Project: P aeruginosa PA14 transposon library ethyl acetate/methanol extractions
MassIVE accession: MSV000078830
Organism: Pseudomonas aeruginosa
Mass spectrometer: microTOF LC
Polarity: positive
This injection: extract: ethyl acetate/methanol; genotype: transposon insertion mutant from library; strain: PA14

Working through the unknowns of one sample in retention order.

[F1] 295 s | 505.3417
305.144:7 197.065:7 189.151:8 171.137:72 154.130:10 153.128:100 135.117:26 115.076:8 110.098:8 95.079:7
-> [M+H]+ of C26H48O9; probably Rha-C10-C10, CCCCCCCC(CC(=O)O)OC(=O)CC(CCCCCCC)OC1OC(C)C(O)C(O)C1O or a near isomer. Class: Fatty Acyls. Confidence 0.77.
Assigned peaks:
- 115.076 C6H11O2+
- 135.117 C10H15+
- 153.128 C10H17O+
- 171.137 C10H19O2+
- 189.151 C10H21O3+
- 197.065 C6H13O7+
Structure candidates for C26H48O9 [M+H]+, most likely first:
- Rha-C10-C10, CCCCCCCC(CC(=O)O)OC(=O)CC(CCCCCCC)OC1OC(C)C(O)C(O)C1O: 77%
- something else: 23%

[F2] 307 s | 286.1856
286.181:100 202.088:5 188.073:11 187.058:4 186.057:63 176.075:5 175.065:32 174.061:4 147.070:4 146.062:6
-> Likely calcium adduct ion: CaC17H28N+. Confidence 0.81.

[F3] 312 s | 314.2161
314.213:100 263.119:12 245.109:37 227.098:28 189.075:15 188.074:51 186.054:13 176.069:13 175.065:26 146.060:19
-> Likely metal adduct ion. A better scan would help confirm this. Confidence 0.63.

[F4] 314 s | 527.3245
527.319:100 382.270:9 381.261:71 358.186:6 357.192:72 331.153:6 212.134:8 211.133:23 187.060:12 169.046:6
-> Tentatively Rha-C10-C10, CCCCCCCC(CC(=O)O)OC(=O)CC(CCCCCCC)OC1OC(C)C(O)C(O)C1O or a related isomer (C26H48O9, [M+Na]+). Class: Fatty Acyls. A better scan would help confirm this. Confidence 0.69.
Assigned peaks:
- 169.046 C6H10NaO4+
- 187.060 C8H11O5+
- 381.261 C20H38NaO5+ (C6H10O4 lost)
- 527.319 C26H48NaO9+ (precursor)
Structure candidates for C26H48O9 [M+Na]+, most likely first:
- Rha-C10-C10, CCCCCCCC(CC(=O)O)OC(=O)CC(CCCCCCC)OC1OC(C)C(O)C(O)C1O: 69%
- CCCCCCCCC(OC(=O)CC(CCCCCCC)OC1OC(C)C(O)C(O)C1O)C(=O)O: 3%
- something else: 28%

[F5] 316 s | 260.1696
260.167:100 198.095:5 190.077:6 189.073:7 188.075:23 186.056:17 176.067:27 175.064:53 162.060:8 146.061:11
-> Likely calcium adduct ion: CaC15H26N+. A better scan would help confirm this. Confidence 0.70.

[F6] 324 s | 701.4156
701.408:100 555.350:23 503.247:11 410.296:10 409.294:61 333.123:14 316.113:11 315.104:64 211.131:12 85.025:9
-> C34H62NaO13+; most likely C34H62O13 as [M+Na]+. No structure assigned. Class: Fatty Acyls. A better scan would help confirm this. Confidence 0.91.
Assigned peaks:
- 85.025 C2H6NaO2+
- 555.350 C28H52NaO9+ (C6H10O4 lost)
- 701.408 C34H62NaO13+ (precursor)
Structure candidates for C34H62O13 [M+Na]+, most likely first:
- CCCCCCCCCC(CC(=O)O)OC(=O)CC(CCCCCCC)OC1OC(C)C(O)C(O)C1OC1OC(C)C(O)C(O)C1O: 30%
- something else: 70%

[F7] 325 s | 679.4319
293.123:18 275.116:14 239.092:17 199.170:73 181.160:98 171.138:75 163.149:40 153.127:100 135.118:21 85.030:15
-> Tentatively CCCCCCCCCC(CC(=O)OC(CCCCCCC)CC(=O)O)OC1OC(C)C(O)C(O)C1OC1OC(C)C(O)C(O)C1O or a related isomer (C34H62O13, [M+H]+). Class: Fatty Acyls. Confidence 0.52.
Assigned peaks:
- 85.030 C4H5O2+
- 135.118 C10H15+
- 153.127 C10H17O+
- 163.149 C12H19+
- 171.138 C10H19O2+
- 181.160 C12H21O+
- 199.170 C12H23O2+
- 239.092 C12H15O5+
- 275.116 C12H19O7+
- 293.123 C12H21O8+
Structure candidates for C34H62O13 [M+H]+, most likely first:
- CCCCCCCCCC(CC(=O)OC(CCCCCCC)CC(=O)O)OC1OC(C)C(O)C(O)C1OC1OC(C)C(O)C(O)C1O: 18%
- CCCCCCCCCC(CC(=O)O)OC(=O)CC(CCCCCCC)OC1OC(C)C(O)C(O)C1OC1OC(C)C(O)C(O)C1O: 14%
- something else: 68%

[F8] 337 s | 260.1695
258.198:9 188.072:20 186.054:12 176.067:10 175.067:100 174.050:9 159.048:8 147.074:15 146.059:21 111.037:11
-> Likely calcium adduct ion: CaC15H26N+. A better scan would help confirm this. Confidence 0.55.

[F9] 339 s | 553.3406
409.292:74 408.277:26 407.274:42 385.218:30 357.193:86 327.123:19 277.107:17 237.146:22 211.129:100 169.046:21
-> C28H50NaO9+; most likely C28H50O9 as [M+Na]+. No structure assigned. Class: Fatty Acyls. A better scan would help confirm this. Confidence 0.88.
Assigned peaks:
- 169.046 C6H10NaO4+
- 211.129 C10H20NaO3+
- 357.193 C18H29O7+ (C10H21NaO2 lost)
- 407.274 C22H40NaO5+ (C6H10O4 lost)
Structure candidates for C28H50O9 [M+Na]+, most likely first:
- CCCCCCC=CCC(CC(=O)OC(CCCCCCC)CC(=O)O)OC1OC(C)C(O)C(O)C1O: 9%
- CCCCCCCC=CC(CC(=O)O)OC(=O)CC(CCCCCCC)OC1OC(C)C(O)C(O)C1O (in silico): 9%
- something else: 82%

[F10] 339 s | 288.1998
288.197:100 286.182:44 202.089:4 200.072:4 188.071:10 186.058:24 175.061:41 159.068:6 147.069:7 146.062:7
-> Ion formula C18H26NO2+; adduct and structure open.

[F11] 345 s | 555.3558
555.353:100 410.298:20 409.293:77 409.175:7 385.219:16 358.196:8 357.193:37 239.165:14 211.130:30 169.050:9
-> Tentatively CCCCCCCCCC(CC(=O)O)OC(=O)CC(CCCCCCC)OC1OC(C)C(O)C(O)C1O or a related isomer (C28H52O9, [M+Na]+). Class: Fatty Acyls. Confidence 0.51.
Assigned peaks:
- 169.050 C8H9O4+
- 239.165 C14H23O3+
- 357.193 C18H29O7+ (C10H23NaO2 lost)
- 409.293 C22H42NaO5+ (C6H10O4 lost)
- 555.353 C28H52NaO9+ (precursor)
Structure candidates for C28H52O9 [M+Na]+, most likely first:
- CCCCCCCCCC(CC(=O)O)OC(=O)CC(CCCCCCC)OC1OC(C)C(O)C(O)C1O: 40%
- CCCCCCCCCC(CC(=O)OC(CCCCCCC)CC(=O)O)OC1OC(C)C(O)C(O)C1O: 15%
- something else: 45%

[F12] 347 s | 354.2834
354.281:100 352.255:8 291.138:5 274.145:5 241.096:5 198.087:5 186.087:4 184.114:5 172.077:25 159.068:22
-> Tentative composition C24H36NO+. A better scan would help confirm this.

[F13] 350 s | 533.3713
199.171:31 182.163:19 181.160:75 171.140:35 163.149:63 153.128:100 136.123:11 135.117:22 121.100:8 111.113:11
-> Tentatively CCCCCCCCCC(CC(=O)OC(CCCCCCC)CC(=O)O)OC1OC(C)C(O)C(O)C1O or a related isomer (C28H52O9, [M+H]+). Class: Fatty Acyls. Confidence 0.52.
Assigned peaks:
- 121.100 C9H13+
- 135.117 C10H15+
- 153.128 C10H17O+
- 163.149 C12H19+
- 171.140 C10H19O2+
- 181.160 C12H21O+
- 199.171 C12H23O2+
Structure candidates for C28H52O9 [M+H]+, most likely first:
- CCCCCCCCCC(CC(=O)OC(CCCCCCC)CC(=O)O)OC1OC(C)C(O)C(O)C1O: 26%
- CCCCCCCCCC(CC(=O)O)OC(=O)CC(CCCCCCC)OC1OC(C)C(O)C(O)C1O: 18%
- something else: 56%

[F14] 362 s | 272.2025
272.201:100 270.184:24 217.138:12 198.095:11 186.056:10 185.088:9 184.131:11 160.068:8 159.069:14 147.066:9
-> Tentative composition C18H26NO+. A better scan would help confirm this.

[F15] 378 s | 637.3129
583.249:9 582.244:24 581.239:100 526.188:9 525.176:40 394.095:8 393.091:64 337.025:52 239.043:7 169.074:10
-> Tentative composition C33H51O8P2+. Confidence 0.58.
Assigned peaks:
- 239.043 C4H17O7P2+
- 525.176 C25H35O8P2+ (C8H16 lost)
- 581.239 C29H43O8P2+ (C4H8 lost)
Structure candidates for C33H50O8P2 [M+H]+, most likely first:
- CC(C)(C)c1ccc(OP2(=O)OCC3(CO2)COP(=O)(Oc2ccc(C(C)(C)C)cc2C(C)(C)C)OC3)c(C(C)(C)C)c1: 47%
- something else: 53%

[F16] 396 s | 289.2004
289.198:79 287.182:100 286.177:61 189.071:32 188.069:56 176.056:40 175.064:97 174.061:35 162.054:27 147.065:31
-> Tentative composition C18H26NO2+. What was isolated is the M+1 isotope of that ion.

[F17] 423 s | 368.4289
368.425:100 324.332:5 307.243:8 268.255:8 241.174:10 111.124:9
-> Tentative composition C25H54N+. A better scan would help confirm this.

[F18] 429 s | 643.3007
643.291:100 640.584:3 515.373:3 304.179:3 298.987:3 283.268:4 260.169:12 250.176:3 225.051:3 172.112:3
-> C33H50NaO7P2+; most likely C33H50O7P2 as [M+Na]+. No structure assigned. Another ion of the same compound would help confirm this. Confidence 0.78.

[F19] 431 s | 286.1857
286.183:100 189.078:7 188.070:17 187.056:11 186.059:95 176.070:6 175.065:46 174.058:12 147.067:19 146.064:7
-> Likely calcium adduct ion: CaC15H29NNa+. Confidence 0.79.

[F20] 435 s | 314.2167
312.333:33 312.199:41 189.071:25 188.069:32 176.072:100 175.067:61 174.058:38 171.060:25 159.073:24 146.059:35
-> Likely metal adduct ion. A better scan would help confirm this. Confidence 0.64.

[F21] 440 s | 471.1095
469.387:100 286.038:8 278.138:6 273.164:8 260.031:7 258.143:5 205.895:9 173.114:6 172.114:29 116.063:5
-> Tentative composition C26H16N4NaO4+. Another ion of the same compound would help confirm this. Much of the strong signal is not assigned to this ion.

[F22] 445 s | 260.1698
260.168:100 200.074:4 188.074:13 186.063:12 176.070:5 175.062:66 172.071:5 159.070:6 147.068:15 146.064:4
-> Likely calcium adduct ion: CaC15H26N+. A better scan would help confirm this. Confidence 0.74.

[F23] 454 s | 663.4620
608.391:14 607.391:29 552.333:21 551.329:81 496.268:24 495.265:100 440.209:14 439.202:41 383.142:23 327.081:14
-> Likely Tris(2,4-di-tert-butylphenyl)phosphate, CC(C)(C)c1ccc(OP(=O)(Oc2ccc(C(C)(C)C)cc2C(C)(C)C)Oc2ccc(C(C)(C)C)cc2C(C)(C)C)c(C(C)(C)C)c1 (C42H63O4P, [M+H]+). Class: Organic phosphoric acids and derivatives. Confidence 0.84.
Assigned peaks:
- 383.142 C22H24O4P+
- 439.202 C26H32O4P+
- 495.265 C30H40O4P+ (C12H24 lost)
- 551.329 C34H48O4P+ (C8H16 lost)
- 607.391 C38H56O4P+ (C4H8 lost)
Structure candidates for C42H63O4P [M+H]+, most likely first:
- Tris(2,4-di-tert-butylphenyl)phosphate, CC(C)(C)c1ccc(OP(=O)(Oc2ccc(C(C)(C)C)cc2C(C)(C)C)Oc2ccc(C(C)(C)C)cc2C(C)(C)C)c(C(C)(C)C)c1: 84%
- something else: 16%

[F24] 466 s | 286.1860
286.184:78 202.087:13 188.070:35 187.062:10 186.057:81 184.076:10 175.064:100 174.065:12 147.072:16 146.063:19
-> Likely calcium adduct ion: CaC17H28N+. Confidence 0.81.

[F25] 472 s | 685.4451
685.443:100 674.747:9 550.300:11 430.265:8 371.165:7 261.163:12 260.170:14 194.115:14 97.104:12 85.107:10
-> Tentative composition C42H63NaO4P+. Another ion of the same compound would help confirm this.

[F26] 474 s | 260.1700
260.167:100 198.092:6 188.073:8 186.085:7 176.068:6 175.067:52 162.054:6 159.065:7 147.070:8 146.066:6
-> Likely calcium adduct ion: CaC15H26N+. A better scan would help confirm this. Confidence 0.72.

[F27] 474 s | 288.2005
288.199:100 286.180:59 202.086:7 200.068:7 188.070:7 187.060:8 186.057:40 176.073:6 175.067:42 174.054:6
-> Likely calcium adduct ion: CaC17H30N+. Confidence 0.56.

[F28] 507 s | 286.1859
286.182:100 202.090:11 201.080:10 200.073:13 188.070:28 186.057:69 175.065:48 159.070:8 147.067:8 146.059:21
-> Likely calcium adduct ion: CaC15H29NNa+. Confidence 0.79.

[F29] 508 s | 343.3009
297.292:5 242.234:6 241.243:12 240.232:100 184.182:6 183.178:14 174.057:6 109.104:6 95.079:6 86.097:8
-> Tentative composition C19H39N2O3+. Confidence 0.76.
Assigned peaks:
- 86.097 C5H12N+
- 240.232 C15H30NO+ (C4H9NO2 lost)
- 297.292 C18H37N2O+ (CH2O2 lost)

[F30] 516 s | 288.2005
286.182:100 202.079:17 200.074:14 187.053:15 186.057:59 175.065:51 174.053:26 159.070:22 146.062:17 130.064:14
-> Likely calcium adduct ion: CaC17H30N+. Confidence 0.56.
